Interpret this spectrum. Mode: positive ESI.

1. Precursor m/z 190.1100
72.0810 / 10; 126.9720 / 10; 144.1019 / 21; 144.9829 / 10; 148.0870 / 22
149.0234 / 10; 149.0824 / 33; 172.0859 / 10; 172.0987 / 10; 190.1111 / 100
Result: Neutral losses: H2O to 172.0987. Fragments with one fitting formula: 149.0824 C7H9N4+, 148.0870 C8H10N3+, 72.0810 C4H10N+. Formula: undetermined. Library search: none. Retention time: 8.4 min.

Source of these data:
Sample origin: Homo sapiens
Acquired on: Q Exactive
Preparation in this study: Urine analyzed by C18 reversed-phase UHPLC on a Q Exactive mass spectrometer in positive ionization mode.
This injection: clinical group: type 1 diabetes; material: urine; method: C18 RP-UHPLC positive mode, Q Exactive
Dataset: SEED Grants - - Urine
Keywords: GNPS, Urine, SEED Grants, Metabolomics
